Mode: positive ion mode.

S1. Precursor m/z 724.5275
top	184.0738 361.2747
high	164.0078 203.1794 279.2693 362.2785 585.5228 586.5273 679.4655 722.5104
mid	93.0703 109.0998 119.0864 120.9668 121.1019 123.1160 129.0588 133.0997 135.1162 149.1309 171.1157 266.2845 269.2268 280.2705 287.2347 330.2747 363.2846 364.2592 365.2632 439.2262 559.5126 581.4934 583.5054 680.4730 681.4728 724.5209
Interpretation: Ion formula C41H75NO7P+; adduct and structure open. Likely class: Glycerophospholipids. A better scan would help confirm this. Estimated probability 0.98. RT = 613 s.
Annotated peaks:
- m/z 439.2262 C23H36O6P+
- m/z 361.2747 C23H37O3+
- m/z 279.2693 C19H35O+
- m/z 269.2268 C20H29+
- m/z 266.2845 C18H36N+
- m/z 203.1794 C15H23+
- m/z 184.0738 C5H15NO4P+
- m/z 135.1162 C10H15+
- m/z 121.1019 C9H13+
- m/z 119.0864 C9H11+
- m/z 93.0703 C7H9+

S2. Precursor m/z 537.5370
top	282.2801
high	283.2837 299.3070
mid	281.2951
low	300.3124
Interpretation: [M+H]+ of C34H68N2O2; a weak lead is N-[2-(hexadecanoylamino)ethyl]hexadecanamide, CCCCCCCCCCCCCCCC(=O)NCCNC(=O)CCCCCCCCCCCCCCC or something close to it. Likely class: Fatty Acyls. Estimated probability 0.68. RT = 718 s.
Chance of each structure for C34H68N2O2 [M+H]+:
- 68% N-[2-(hexadecanoylamino)ethyl]hexadecanamide, CCCCCCCCCCCCCCCC(=O)NCCNC(=O)CCCCCCCCCCCCCCC
- 32% not listed
Annotated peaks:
- m/z 299.3070 C18H39N2O+
- m/z 282.2801 C18H36NO+
- m/z 281.2951 C18H37N2+

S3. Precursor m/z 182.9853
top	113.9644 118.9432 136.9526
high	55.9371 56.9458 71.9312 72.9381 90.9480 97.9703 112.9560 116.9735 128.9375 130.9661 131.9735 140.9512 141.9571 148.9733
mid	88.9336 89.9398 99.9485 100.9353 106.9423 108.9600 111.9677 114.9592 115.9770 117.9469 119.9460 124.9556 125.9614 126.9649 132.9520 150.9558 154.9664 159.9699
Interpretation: Likely inorganic or metal-containing ion. Estimated probability 0.80. RT = 807 s

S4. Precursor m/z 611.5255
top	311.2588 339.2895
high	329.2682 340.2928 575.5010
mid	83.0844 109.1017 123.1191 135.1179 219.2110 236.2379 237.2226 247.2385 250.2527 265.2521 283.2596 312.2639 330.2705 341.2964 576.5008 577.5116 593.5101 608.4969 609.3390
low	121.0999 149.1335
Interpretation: Ion formula probably C37H71O6+. RT = 648 s.
Annotated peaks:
- m/z 339.2895 C21H39O3+
- m/z 329.2682 C19H37O4+
- m/z 311.2588 C19H35O3+
- m/z 237.2226 C16H29O+
- m/z 219.2110 C16H27+
- m/z 135.1179 C10H15+
- m/z 109.1017 C8H13+

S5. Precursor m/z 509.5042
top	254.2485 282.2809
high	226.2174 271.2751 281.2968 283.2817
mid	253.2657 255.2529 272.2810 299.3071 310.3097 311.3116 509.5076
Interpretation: [M+H]+ of C32H64N2O2; a weak lead is N-[2-(tetradecanoylamino)ethyl]hexadecanamide, CCCCCCCCCCCCCCCC(=O)NCCNC(=O)CCCCCCCCCCCCC or something close to it. Likely class: Fatty Acyls. Estimated probability 0.50. RT = 669 s.
Chance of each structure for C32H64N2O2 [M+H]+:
- 50% N-[2-(tetradecanoylamino)ethyl]hexadecanamide, CCCCCCCCCCCCCCCC(=O)NCCNC(=O)CCCCCCCCCCCCC
- 50% not listed
Annotated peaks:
- m/z 509.5076 precursor
- m/z 299.3071 C18H39N2O+
- m/z 282.2809 C18H36NO+
- m/z 281.2968 C18H37N2+
- m/z 271.2751 C16H35N2O+
- m/z 254.2485 C16H32NO+
- m/z 253.2657 C16H33N2+
- m/z 226.2174 C14H28NO+

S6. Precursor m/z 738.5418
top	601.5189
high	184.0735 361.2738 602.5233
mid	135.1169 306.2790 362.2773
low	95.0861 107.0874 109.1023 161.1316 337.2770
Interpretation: Ion formula probably C42H77NO7P+. Estimated probability 0.57. RT = 607 s.
Annotated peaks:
- m/z 601.5189 C39H69O4+
- m/z 361.2738 C23H37O3+
- m/z 306.2790 C20H36NO+
- m/z 184.0735 C5H15NO4P+
- m/z 135.1169 C10H15+

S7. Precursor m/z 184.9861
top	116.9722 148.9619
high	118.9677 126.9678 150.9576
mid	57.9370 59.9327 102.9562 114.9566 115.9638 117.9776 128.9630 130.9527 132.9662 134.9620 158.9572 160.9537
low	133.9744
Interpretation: Likely inorganic or metal-containing ion. Estimated probability 0.80. RT = 794 s

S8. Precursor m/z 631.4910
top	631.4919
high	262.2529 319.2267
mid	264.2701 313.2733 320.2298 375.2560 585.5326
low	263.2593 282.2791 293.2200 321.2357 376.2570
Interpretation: Ion formula probably C37H68NaO6+. RT = 659 s.
Annotated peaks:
- m/z 631.4919 precursor
- m/z 313.2733 C19H37O3+

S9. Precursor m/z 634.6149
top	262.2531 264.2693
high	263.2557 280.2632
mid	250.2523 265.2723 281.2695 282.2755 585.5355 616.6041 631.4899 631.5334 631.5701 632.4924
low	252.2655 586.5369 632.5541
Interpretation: Tentative formulas, best first: C41H80NO3+ (score 0.92, explains 39%). If right, neutral C41H79NO3, [M+H]+. If C41H80NO3+: assigned ions: 616.6041 C41H78NO2+, 280.2632 C18H34NO+, 264.2693 C18H34N+, 262.2531 C18H32N+. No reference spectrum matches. RT = 665 s

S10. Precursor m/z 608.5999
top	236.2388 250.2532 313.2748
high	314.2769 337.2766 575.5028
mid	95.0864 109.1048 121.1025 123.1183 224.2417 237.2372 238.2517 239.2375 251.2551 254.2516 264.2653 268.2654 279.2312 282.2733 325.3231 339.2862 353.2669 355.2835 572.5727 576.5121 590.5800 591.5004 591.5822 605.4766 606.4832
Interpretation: Probably Cer 39:1;O2, C39H77NO3, as [M+H]+. Estimated probability 0.89. RT = 653 s.
Annotated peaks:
- m/z 313.2748 C19H37O3+
- m/z 268.2654 C17H34NO+
- m/z 250.2532 C17H32N+
- m/z 239.2375 C16H31O+
- m/z 236.2388 C16H30N+
- m/z 121.1025 C9H13+
- m/z 95.0864 C7H11+

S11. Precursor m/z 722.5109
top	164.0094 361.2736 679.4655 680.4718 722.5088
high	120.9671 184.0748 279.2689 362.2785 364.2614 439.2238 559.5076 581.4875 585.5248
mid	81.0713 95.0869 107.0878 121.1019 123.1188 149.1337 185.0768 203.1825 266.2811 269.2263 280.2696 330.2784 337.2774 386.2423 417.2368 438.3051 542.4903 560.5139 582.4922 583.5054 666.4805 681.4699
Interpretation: Ion formula probably C39H74NNaO7P+. Estimated probability 0.89. RT = 618 s.
Annotated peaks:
- m/z 722.5088 precursor
- m/z 585.5248 C37H70NaO3+
- m/z 583.5054 C37H68NaO3+
- m/z 542.4903 C34H65NNaO2+
- m/z 439.2238 C21H37NaO6P+
- m/z 337.2774 C24H35N+•
- m/z 330.2784 C20H37NNaO+
- m/z 279.2689 C19H35O+
- m/z 269.2263 C20H29+
- m/z 164.0094 C2H8NNaO4P+
- m/z 149.1337 C11H17+
- m/z 121.1019 C9H13+

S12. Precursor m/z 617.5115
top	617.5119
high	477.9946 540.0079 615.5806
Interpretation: Likely inorganic or metal-containing ion. A better scan would help confirm this. Estimated probability 0.78. RT = 767 s

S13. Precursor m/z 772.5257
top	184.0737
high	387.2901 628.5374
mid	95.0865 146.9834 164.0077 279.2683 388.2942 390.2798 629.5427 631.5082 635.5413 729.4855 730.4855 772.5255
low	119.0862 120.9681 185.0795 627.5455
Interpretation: Ion formula probably C43H76NNaO7P+. Likely class: Glycerophospholipids. Estimated probability 0.74. RT = 609 s.
Annotated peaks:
- m/z 772.5255 precursor
- m/z 729.4855 C41H71NaO7P+ (loss of C2H5N)
- m/z 635.5413 C41H72NaO3+
- m/z 390.2798 C27H36NO+
- m/z 387.2901 C25H39O3+
- m/z 279.2683 C19H35O+
- m/z 164.0077 C6H5NaO4+•
- m/z 95.0865 C7H11+

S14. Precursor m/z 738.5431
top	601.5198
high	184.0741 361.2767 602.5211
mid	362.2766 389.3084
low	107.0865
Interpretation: Ion formula probably C42H77NO7P+. Estimated probability 0.57. RT = 612 s.
Annotated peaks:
- m/z 601.5198 C39H69O4+
- m/z 184.0741 C5H15NO4P+

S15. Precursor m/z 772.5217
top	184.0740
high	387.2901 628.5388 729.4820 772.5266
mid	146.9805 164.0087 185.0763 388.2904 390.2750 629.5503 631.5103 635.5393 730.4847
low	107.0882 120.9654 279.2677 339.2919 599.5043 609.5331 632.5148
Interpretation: Ion formula probably C43H76NNaO7P+. Likely class: Glycerophospholipids. Estimated probability 0.74. RT = 607 s.
Annotated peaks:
- m/z 772.5266 precursor
- m/z 729.4820 C41H71NaO7P+ (loss of C2H5N)
- m/z 635.5393 C41H72NaO3+
- m/z 390.2750 C18H42NNaO4P+
- m/z 387.2901 C25H39O3+
- m/z 164.0087 C2H8NNaO4P+

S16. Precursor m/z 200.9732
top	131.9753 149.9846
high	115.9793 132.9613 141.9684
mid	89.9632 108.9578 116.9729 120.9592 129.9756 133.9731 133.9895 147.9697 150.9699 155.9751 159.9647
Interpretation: Likely inorganic or metal-containing ion. Estimated probability 0.80. RT = 802 s

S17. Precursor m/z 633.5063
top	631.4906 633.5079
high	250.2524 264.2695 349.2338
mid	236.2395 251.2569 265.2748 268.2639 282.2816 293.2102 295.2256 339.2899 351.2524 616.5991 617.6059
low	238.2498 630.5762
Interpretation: Ion formula C37H70NaO6+; adduct and structure open. A better scan would help confirm this. RT = 648 s

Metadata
Source given for the study: food metagenome
Acquired on: maXis
Material: food and beverage
Extract: ethanol
Method: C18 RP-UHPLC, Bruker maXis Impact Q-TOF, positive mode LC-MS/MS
Dataset: Global Foodomics dataset 3500
